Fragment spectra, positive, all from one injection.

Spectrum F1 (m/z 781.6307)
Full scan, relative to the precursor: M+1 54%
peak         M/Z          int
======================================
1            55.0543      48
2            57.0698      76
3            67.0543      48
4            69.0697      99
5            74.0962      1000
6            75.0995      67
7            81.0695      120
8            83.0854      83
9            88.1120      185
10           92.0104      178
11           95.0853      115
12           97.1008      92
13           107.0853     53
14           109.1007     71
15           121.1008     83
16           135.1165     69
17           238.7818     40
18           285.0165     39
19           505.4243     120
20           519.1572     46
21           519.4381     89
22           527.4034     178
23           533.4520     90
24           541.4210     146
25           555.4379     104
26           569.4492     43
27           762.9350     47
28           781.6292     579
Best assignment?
Composition C48H86NaO6+; not identified further. Retention 23.2 min. Energy setting: 30.

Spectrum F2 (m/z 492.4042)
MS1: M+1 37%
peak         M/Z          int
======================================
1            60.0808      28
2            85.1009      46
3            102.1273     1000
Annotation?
Ion formula probably C30H54NO4+. Confidence 0.81. Retention 23.0 min. Energy setting: 30.

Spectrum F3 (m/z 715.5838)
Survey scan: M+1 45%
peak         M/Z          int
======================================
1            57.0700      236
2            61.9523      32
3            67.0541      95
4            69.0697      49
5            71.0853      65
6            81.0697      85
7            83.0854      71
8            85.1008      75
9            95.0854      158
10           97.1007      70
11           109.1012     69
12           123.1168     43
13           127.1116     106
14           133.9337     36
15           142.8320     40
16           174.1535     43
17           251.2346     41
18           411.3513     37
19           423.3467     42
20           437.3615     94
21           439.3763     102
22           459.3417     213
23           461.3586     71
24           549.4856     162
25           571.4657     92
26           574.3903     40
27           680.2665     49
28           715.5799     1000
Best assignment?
Ion formula probably C43H80NaO6+. Retention 23.0 min. Energy setting: 30.

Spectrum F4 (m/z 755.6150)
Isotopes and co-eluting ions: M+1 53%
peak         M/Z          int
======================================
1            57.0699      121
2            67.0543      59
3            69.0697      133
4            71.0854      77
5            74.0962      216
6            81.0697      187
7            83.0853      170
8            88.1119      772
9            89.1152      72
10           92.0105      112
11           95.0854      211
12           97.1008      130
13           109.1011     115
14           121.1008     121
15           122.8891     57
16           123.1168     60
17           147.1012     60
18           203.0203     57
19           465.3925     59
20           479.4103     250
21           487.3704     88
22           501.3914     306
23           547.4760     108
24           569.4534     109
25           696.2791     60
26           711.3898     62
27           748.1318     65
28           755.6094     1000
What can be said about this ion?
Low-mass fragments fit 95.0854 C7H11+, 88.1119 C5H14N+, 83.0853 C6H11+, 81.0697 C6H9+, 74.0962 C4H12N+. No formula scored well. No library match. Retention 23.2 min. Energy setting: 30.

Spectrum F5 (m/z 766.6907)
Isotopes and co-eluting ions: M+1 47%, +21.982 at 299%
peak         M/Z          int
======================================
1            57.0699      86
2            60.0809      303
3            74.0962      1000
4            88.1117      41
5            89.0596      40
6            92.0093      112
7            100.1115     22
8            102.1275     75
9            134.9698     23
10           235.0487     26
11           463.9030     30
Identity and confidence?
Ion formula probably C47H92NO6+. Confidence 0.72. Retention 23.1 min. Energy setting: 30.

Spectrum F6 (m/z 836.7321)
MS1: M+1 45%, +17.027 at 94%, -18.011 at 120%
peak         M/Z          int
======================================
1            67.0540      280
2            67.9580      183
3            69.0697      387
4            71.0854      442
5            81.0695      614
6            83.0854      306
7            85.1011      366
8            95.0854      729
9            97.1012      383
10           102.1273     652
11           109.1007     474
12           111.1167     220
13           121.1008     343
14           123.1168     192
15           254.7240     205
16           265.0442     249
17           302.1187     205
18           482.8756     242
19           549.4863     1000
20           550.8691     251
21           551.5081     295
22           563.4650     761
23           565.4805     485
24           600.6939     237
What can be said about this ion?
Fragments: 563.4650 C35H63O5+, 549.4863 C35H65O4+. Ion formula probably C51H98NO7+. Likely class: Glycerolipids. Confidence 0.90. Retention 23.1 min. Energy setting: 30.

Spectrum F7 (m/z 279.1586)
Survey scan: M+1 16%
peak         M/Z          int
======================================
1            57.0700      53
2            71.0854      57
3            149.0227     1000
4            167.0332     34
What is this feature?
Assigned ions: 149.0227 C8H5O3+, 71.0854 C5H11+, 57.0700 C4H9+. Tentatively MEHP, CCCCC(CC)COC(=O)c1ccccc1C(=O)O (C16H22O4, [M+H]+). Likely class: Benzene and substituted derivatives. Confidence 0.66. Retention 23.1 min. Energy setting: 30.
Ranked candidates for C16H22O4 [M+H]+: 0.66 MEHP, CCCCC(CC)COC(=O)c1ccccc1C(=O)O | 0.04 Octyl hydrogen phthalate, CCCCCCCCOC(=O)c1ccccc1C(=O)O | 0.30 none of these

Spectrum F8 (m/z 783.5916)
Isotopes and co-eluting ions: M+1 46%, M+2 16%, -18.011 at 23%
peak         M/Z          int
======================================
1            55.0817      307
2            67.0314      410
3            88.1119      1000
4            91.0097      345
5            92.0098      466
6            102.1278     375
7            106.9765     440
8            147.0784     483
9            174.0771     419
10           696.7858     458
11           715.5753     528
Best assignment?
Ion formula probably C47H84KO6+. Another ion of the same compound would help confirm this. Some main peaks are unassigned, so the spectrum may be mixed. Retention 23.0 min. Energy setting: 30.

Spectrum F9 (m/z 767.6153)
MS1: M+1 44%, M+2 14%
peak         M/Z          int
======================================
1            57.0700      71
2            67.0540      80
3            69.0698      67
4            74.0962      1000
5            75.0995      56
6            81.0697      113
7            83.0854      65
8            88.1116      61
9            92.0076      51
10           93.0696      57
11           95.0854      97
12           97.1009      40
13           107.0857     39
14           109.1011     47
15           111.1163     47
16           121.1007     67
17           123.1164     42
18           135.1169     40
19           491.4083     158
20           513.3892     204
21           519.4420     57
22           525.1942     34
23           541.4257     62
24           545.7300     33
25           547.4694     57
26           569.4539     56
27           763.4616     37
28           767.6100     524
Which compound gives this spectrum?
Composition C47H84NaO6+; not identified further. Some main peaks are unassigned, so the spectrum may be mixed. Retention 23.0 min. Energy setting: 30.

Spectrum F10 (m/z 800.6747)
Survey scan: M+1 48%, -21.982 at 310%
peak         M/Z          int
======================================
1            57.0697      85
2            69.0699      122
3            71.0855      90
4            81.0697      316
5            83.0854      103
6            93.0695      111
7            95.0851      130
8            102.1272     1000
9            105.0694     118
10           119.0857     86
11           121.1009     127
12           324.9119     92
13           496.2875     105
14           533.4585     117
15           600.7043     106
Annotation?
Ion formula probably C48H91NNaO6+. Another ion of the same compound would help confirm this. Confidence 0.80. Retention 23.1 min. Energy setting: 30.

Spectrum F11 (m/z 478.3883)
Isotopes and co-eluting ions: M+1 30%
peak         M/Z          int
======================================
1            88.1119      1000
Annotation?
Ion formula probably C29H52NO4+. Confidence 0.81. Retention 23.1 min. Energy setting: 30.

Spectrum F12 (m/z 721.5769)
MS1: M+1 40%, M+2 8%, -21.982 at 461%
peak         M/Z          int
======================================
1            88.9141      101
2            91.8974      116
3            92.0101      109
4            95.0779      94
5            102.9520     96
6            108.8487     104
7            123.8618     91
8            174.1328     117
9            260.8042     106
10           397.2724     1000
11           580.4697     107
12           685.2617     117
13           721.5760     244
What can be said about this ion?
Ion formula probably C42H82NaO5S+. Another ion of the same compound would help confirm this. Confidence 0.71. Retention 23.1 min. Energy setting: 30.

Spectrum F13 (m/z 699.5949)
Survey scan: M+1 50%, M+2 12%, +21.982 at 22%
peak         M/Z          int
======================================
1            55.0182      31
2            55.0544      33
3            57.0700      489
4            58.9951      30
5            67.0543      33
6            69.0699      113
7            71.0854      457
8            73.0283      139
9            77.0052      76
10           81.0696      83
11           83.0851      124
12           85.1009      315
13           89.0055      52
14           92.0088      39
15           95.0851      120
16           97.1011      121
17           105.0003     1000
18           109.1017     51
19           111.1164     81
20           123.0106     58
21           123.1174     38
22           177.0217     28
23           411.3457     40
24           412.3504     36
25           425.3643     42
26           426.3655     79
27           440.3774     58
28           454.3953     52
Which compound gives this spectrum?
C42H83O5S+; most likely C42H82O5S as [M+H]+. No structure assigned. Confidence 0.70. Retention 23.1 min. Energy setting: 30.
Ranked candidates for C42H82O5S [M+H]+: 0.26 octadecyl 3-(3-octadecoxy-3-oxopropyl)sulfinylpropanoate, CCCCCCCCCCCCCCCCCCOC(=O)CCS(=O)CCC(=O)OCCCCCCCCCCCCCCCCCC | 0.74 none of these

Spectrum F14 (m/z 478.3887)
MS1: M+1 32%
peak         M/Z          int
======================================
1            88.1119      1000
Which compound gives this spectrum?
Ion formula probably C29H52NO4+. Confidence 0.81. Retention 23.0 min. Energy setting: 30.

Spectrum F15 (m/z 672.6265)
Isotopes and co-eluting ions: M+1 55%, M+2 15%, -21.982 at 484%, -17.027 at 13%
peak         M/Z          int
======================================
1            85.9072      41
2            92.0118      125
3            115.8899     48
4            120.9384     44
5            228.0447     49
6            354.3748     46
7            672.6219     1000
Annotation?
Composition C42H83NNaO3+; not identified further. Another ion of the same compound would help confirm this. Retention 23.1 min. Energy setting: 30.

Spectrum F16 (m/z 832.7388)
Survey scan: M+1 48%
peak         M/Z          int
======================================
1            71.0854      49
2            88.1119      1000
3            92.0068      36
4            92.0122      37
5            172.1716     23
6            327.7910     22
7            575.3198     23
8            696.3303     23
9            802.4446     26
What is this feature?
Ion formula probably C52H98NO6+. Confidence 0.77. Retention 23.0 min. Energy setting: 30.

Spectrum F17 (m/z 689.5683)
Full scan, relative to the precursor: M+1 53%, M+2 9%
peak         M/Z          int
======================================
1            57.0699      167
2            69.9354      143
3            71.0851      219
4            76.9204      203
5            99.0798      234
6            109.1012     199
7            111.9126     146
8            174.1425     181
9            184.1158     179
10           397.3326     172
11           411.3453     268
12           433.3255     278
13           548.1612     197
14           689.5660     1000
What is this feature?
Composition C41H78NaO6+; not identified further. Another ion of the same compound would help confirm this. Retention 23.1 min. Energy setting: 30.

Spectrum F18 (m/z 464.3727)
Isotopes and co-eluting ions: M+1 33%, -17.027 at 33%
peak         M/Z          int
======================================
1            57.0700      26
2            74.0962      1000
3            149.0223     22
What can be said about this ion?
Ion formula probably C28H50NO4+. Confidence 0.78. Retention 23.1 min. Energy setting: 30.

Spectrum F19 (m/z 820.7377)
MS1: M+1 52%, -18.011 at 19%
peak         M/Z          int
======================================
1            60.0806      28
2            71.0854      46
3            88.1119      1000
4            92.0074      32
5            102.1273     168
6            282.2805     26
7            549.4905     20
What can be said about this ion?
Ion formula probably C51H98NO6+. Confidence 0.58. Retention 23.2 min. Energy setting: 30.

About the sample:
Source: Mus musculus
MS platform: Thermo Q Exactive Orbitrap
Preparation in this study: Modified Folch extraction (methanol/chloroform/water 5:5:2) with internal standards; UHPLC on Accucore C30 column, Q Exactive Orbitrap, positive mode, full MS 200-2000 m/z with data-dependent MS2.
Sample: genotype: wild type; treatment: branched-chain fatty acid mix (iso-FA 16:0, iso-FA 17:0, anteiso-FA 17:0); material: differentiated adipocytes (cultured cells); strain: 3T3-L1; time: 96 h; dose: 100 uM
Project: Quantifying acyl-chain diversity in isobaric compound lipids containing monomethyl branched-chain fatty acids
